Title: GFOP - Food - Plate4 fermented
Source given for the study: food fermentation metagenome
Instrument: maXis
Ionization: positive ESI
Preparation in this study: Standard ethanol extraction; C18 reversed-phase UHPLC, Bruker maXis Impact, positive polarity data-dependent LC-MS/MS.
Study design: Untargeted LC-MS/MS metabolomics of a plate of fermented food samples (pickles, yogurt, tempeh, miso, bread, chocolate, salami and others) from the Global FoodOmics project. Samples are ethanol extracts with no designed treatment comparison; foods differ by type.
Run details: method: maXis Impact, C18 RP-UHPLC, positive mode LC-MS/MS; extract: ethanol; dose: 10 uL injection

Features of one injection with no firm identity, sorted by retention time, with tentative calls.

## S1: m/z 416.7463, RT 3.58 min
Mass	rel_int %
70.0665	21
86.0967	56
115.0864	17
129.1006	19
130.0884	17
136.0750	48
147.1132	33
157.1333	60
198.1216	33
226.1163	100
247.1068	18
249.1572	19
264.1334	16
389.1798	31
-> Low-mass fragments fit 147.1132 C6H15N2O2+, 115.0864 C5H11N2O+, 86.0967 C5H12N+. Often a marker: 86.0967 (leucine or isoleucine immonium); isomers are possible. Formula: undetermined. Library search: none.

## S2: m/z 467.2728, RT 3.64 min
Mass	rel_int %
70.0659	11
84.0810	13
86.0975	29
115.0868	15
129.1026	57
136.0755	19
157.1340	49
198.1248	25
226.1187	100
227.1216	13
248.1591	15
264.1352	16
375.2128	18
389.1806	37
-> Low-mass fragments fit 115.0868 C5H11N2O+, 86.0975 C5H12N+, 84.0810 C5H10N+, 70.0659 C4H8N+. Often a marker: 86.0975 (leucine or isoleucine immonium); isomers are possible. Formula: undetermined. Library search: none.

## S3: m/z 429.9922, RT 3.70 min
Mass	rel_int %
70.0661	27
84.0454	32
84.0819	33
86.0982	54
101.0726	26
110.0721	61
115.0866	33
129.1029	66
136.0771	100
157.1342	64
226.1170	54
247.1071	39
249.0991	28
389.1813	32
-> Low-mass fragments fit 136.0771 C8H10NO+, 129.1029 C6H13N2O+, 115.0866 C5H11N2O+, 84.0819 C5H10N+, 84.0454 C4H6NO+, 70.0661 C4H8N+. Often a marker: 136.0771 (tyrosine immonium), 84.0819 (lysine or pipecolate immonium), 84.0454 (glutamate or glutamine fragment); isomers are possible. Formula: undetermined. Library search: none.

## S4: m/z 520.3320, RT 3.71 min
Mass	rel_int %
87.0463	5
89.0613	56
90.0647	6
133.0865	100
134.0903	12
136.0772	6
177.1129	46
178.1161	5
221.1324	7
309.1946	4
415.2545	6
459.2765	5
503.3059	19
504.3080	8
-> Likely undecaethylene glycol, OCCOCCOCCOCCOCCOCCOCCOCCOCCOCCOCCO (C22H46O12, [M+NH4]+). Likely class: Organooxygen compounds. A better scan would help confirm this. Confidence 0.79.
Chance of each structure for C22H46O12 [M+NH4]+: undecaethylene glycol, OCCOCCOCCOCCOCCOCCOCCOCCOCCOCCOCCO, p=79%; other, p=21%
Peaks: m/z 415.2545 C18H39O10+ (piece *OCCOCCOCCOCCOCCOCCOCCOCCOCCO); m/z 221.1324 C17H17+; m/z 177.1129 C8H17O4+ (piece *CCOCCOCCOCCO); m/z 133.0865 C6H13O3+ (piece *CCOCCOCCO)

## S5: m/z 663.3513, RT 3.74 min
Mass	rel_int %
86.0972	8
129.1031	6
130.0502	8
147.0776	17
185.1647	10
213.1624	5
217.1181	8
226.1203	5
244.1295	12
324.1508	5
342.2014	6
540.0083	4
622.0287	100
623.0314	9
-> Low-mass fragments fit 130.0502 C5H8NO3+, 129.1031 C6H13N2O+, 86.0972 C5H12N+. Formula: undetermined. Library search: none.

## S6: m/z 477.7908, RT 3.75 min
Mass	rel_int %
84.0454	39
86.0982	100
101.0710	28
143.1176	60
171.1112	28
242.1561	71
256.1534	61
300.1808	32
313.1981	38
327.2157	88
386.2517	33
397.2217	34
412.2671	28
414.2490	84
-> Low-mass fragments fit 101.0710 C4H9N2O+, 84.0454 C4H6NO+. Often a marker: 84.0454 (glutamate or glutamine fragment); isomers are possible. Formula: undetermined. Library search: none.

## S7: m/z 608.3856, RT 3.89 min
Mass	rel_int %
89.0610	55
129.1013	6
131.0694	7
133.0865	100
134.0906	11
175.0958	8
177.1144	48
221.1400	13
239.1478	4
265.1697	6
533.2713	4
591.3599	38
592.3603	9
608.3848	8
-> Best structure, with high confidence: HO-PEG13-OH, OCCOCCOCCOCCOCCOCCOCCOCCOCCOCCOCCOCCOCCO (C26H54O14, [M+NH4]+). A better scan would help confirm this. Confidence 0.91.
Chance of each structure for C26H54O14 [M+NH4]+: HO-PEG13-OH, OCCOCCOCCOCCOCCOCCOCCOCCOCCOCCOCCOCCOCCO, p=91%; other, p=9%
Peaks: m/z 608.3848 C26H58NO14+ (precursor); m/z 591.3599 C26H55O14+ (NH3 lost); m/z 221.1400 C10H21O5+ (piece *CCOCCOCCOCCOCCO); m/z 133.0865 C6H13O3+ (piece *CCOCCOCCO); m/z 89.0610 C4H9O2+ (piece *CCOCCO)

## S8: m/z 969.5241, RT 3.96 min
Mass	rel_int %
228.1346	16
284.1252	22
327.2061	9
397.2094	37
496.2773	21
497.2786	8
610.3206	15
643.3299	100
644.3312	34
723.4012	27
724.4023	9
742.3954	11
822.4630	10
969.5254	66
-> [M+H]+ of C43H72N10O15; a weak lead is CCC(C)C(NC(=O)C(CCC(=O)O)NC(=O)CNC(=O)C1CCCN1C(=O)C(NC(=O)C(CC(N)=O)NC(=O)C(N)CC(C)C)C(C)C)C(=O)NC(C(=O)NC(CCC(=O)O)C(=O)O)C(C)C or something close to it. Confidence 0.51.
Peaks: m/z 969.5254 C43H73N10O15+ (precursor); m/z 284.1252 C12H18N3O5+; m/z 228.1346 C10H18N3O3+

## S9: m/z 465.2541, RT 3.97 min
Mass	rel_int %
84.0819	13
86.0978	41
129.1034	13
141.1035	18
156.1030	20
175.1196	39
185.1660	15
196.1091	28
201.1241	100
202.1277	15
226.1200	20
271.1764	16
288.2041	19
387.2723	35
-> Low-mass fragments fit 156.1030 C8H14NO2+, 141.1035 C7H13N2O+, 129.1034 C6H13N2O+, 84.0819 C5H10N+. Formula: undetermined. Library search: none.

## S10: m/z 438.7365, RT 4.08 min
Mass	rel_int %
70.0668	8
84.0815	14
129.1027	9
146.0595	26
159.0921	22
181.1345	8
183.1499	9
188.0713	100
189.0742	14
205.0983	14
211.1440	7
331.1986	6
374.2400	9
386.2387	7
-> Low-mass fragments fit 159.0921 C10H11N2+, 84.0815 C5H10N+. Often a marker: 159.0921 (tryptophan immonium); isomers are possible. Formula: undetermined. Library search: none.

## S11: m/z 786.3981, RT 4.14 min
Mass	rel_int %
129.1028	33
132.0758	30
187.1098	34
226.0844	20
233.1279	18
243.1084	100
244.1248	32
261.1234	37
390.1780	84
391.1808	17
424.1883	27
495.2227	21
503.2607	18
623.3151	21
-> Formula: undetermined. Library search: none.

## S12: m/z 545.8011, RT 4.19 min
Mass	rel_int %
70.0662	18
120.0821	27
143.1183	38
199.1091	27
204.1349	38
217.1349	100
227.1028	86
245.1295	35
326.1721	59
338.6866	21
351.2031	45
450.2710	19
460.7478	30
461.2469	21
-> Low-mass fragments fit 120.0821 C8H10N+, 70.0662 C4H8N+. Often a marker: 120.0821 (phenylalanine immonium), 70.0662 (proline immonium); isomers are possible. Formula: undetermined. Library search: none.

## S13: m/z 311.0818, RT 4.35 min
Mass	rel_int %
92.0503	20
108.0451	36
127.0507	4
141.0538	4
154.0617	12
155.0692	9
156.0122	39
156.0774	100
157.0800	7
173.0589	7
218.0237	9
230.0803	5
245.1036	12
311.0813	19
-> Likely Sulfadimethoxine, COc1cc(NS(=O)(=O)c2ccc(N)cc2)nc(OC)n1 (C12H14N4O4S, [M+H]+). Likely class: Benzene and substituted derivatives. Confidence 0.79.
Chance of each structure for C12H14N4O4S [M+H]+: Sulfadimethoxine, COc1cc(NS(=O)(=O)c2ccc(N)cc2)nc(OC)n1, p=79%; sulphamoprine, COc1cc(OC)nc(NS(=O)(=O)c2ccc(N)cc2)n1, p=9%; Sulfadoxine, COc1ncnc(NS(=O)(=O)c2ccc(N)cc2)c1OC, p=5%; other, p=7%
Peaks: m/z 311.0813 C12H15N4O4S+ (precursor); m/z 245.1036 C12H13N4O2+ (H2O2S lost); m/z 218.0237 C6H8N3O4S+ (piece *S(=O)(=O)Nc1cc(OC)nc(OC)n1); m/z 156.0774 C6H10N3O2+ (piece *Nc1cc(OC)nc(OC)n1); m/z 156.0122 C6H6NO2S+ (piece *S(=O)(=O)c1ccc(N)cc1); m/z 154.0617 C6H8N3O2+ (piece *Nc1cc(OC)nc(OC)n1); m/z 108.0451 C6H6NO+; m/z 92.0503 C6H6N+ (piece *c1ccc(N)cc1)

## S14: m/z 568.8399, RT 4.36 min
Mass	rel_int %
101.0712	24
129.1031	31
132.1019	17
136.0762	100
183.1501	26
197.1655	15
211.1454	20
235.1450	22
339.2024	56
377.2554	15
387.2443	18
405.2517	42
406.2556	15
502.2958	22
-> Low-mass fragments fit 129.1031 C6H13N2O+, 101.0712 C4H9N2O+. Formula: undetermined. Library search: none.

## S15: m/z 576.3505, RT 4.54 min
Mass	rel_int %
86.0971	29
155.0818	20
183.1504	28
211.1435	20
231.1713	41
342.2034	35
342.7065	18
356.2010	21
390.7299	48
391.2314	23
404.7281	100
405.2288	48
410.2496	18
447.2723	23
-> Best ion formula, uncertain: C28H46N7O6+. This spectrum alone may not be enough to confirm it. Confidence 0.51.
Peaks: m/z 447.2723 C22H35N6O4+; m/z 410.2496 C27H30N4+•; m/z 405.2288 C23H33O6+; m/z 391.2314 C15H31N6O6+; m/z 342.2034 C16H28N3O5+; m/z 231.1713 C11H23N2O3+; m/z 211.1435 C9H17N5O+•; m/z 183.1504 C10H19N2O+; m/z 155.0818 C7H11N2O2+; m/z 86.0971 C5H12N+

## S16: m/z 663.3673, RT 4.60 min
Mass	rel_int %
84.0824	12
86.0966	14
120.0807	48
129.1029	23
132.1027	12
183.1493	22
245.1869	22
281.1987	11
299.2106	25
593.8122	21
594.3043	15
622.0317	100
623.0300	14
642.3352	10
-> Low-mass fragments fit 132.1027 C6H14NO2+, 129.1029 C6H13N2O+, 120.0807 C8H10N+, 86.0966 C5H12N+. Often a marker: 120.0807 (phenylalanine immonium); isomers are possible. Formula: undetermined. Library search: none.

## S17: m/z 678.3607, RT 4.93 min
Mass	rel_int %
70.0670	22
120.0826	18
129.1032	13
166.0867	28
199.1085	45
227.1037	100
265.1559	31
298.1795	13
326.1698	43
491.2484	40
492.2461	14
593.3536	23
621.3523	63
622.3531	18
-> Low-mass fragments fit 129.1032 C6H13N2O+. Formula: undetermined. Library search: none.

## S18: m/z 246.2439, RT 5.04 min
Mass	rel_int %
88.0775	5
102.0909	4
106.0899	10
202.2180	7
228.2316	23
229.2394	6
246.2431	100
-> The ion is C14H32NO2+. A better scan would help confirm this.

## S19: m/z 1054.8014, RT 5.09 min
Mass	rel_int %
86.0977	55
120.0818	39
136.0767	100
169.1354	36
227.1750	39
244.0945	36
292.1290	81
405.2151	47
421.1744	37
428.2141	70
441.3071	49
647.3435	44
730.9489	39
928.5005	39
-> Low-mass fragments fit 136.0767 C8H10NO+, 120.0818 C8H10N+. Often a marker: 136.0767 (tyrosine immonium), 120.0818 (phenylalanine immonium); isomers are possible. Formula: undetermined. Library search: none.

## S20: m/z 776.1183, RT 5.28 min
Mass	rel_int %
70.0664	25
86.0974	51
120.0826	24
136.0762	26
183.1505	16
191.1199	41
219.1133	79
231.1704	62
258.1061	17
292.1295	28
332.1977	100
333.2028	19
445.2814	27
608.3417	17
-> Low-mass fragments fit 86.0974 C5H12N+. Often a marker: 86.0974 (leucine or isoleucine immonium); isomers are possible. Formula: undetermined. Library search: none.

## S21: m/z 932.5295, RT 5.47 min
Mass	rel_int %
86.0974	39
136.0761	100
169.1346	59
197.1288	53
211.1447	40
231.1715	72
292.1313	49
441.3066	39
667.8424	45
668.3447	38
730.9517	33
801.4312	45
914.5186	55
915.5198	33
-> Precursor loses H2O to 914.5186. Low-mass fragments fit 169.1346 C9H17N2O+, 86.0974 C5H12N+. Often a marker: 86.0974 (leucine or isoleucine immonium); isomers are possible. Formula: undetermined. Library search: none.

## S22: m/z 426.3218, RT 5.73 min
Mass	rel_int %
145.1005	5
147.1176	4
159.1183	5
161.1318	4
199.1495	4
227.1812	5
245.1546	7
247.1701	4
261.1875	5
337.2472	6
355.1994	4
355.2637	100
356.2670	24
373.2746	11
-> [M+NH4]+ of C24H40O5; best candidate, uncertain: cholic acid, CC(CCC(=O)O)C1CCC2C3C(O)CC4CC(O)CCC4(C)C3CC(O)C12C. A better scan would help confirm this. Confidence 0.59.
Chance of each structure for C24H40O5 [M+NH4]+: cholic acid, CC(CCC(=O)O)C1CCC2C3C(O)CC4CC(O)CCC4(C)C3CC(O)C12C, p=59%; avicholic acid, CC(CCC(=O)O)C1C(O)CC2C3C(O)CC4CC(O)CCC4(C)C3CCC21C, p=4%; other, p=37%
Peaks: m/z 373.2746 C24H37O3+ (2 H2O + NH3 lost); m/z 355.2637 C24H35O2+ (H9NO3 lost); m/z 227.1812 C17H23+; m/z 199.1495 C15H19+; m/z 159.1183 C12H15+; m/z 147.1176 C11H15+

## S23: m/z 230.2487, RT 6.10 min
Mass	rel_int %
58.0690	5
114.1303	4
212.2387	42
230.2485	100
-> Ion C14H32NO+, likely [M+H]+ of C14H31NO; structure open. Confidence 0.82.
Chance of each structure for C14H31NO [M+H]+: 12-(dimethylamino)dodecan-6-ol, CCCCCC(O)CCCCCCN(C)C, p=14%; CCCCCCCCC(CN(C)C)C(C)O (in silico), p=9%; 1-(dimethylamino)dodecan-2-ol, CCCCCCCCCCC(O)CN(C)C, p=4%; other, p=73%
Peaks: m/z 230.2485 C14H32NO+ (precursor); m/z 212.2387 C14H30N+ (H2O lost)

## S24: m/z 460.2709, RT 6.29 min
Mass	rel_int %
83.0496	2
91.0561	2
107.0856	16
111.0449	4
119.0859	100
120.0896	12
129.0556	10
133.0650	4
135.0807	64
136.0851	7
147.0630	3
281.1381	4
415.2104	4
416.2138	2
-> Low-mass fragments fit 129.0556 C6H9O3+, 119.0859 C9H11+, 107.0856 C8H11+. Formula: undetermined. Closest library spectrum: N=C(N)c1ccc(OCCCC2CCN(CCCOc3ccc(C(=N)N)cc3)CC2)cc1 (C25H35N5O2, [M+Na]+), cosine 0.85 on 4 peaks; too weak to name it.

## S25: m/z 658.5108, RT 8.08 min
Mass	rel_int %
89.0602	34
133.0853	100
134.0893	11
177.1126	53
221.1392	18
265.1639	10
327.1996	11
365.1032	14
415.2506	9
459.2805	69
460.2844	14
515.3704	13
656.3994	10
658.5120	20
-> Best ion formula, uncertain: C33H72NO11+. A better scan would help confirm this. Confidence 0.76.
Chance of each structure for C33H68O11 [M+NH4]+: C13-Alcohol-10-ethoxylate, CCCCCCCCCCCCCOCCOCCOCCOCCOCCOCCOCCOCCOCCOCCO, p=13%; CCCCCCCCCCCC(C)OCCOCCOCCOCCOCCOCCOCCOCCOCCOCCO, p=5%; other, p=82%
Peaks: m/z 658.5120 C33H72NO11+ (precursor); m/z 459.2805 C20H43O11+; m/z 221.1392 C10H21O5+; m/z 177.1126 C8H17O4+; m/z 89.0602 C4H9O2+

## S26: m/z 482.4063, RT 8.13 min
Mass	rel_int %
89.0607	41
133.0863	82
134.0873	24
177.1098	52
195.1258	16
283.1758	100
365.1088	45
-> Ion C25H56NO7+, likely [M+NH4]+ of C25H52O7; structure open. Confidence 0.86.
Chance of each structure for C25H52O7 [M+NH4]+: CCCCCCCCCCCCCOCCOCCOCCOCCOCCOCCO, p=24%; CCCCCCCCCCCC(C)OCCOCCOCCOCCOCCOCCO (in silico), p=8%; other, p=68%
Peaks: m/z 283.1758 C12H27O7+; m/z 195.1258 C11H17NO2+•

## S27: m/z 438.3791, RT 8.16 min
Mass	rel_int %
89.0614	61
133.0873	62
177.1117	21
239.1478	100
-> The ion is C23H52NO6+. A better scan would help confirm this.

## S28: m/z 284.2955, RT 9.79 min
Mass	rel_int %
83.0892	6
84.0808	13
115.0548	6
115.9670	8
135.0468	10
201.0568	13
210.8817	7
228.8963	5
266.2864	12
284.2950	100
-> Ion C18H38NO+, likely [M+H]+ of C18H37NO; structure open.

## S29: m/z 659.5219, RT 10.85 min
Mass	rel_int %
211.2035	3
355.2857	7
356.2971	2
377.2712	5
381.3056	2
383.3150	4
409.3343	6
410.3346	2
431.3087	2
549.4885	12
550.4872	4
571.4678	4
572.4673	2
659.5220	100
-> Best ion formula, uncertain: C39H72NaO6+.
Peaks: m/z 659.5220 C39H72NaO6+ (precursor); m/z 409.3343 C25H45O4+; m/z 383.3150 C21H44NaO4+; m/z 377.2712 C23H37O4+; m/z 355.2857 C21H39O4+
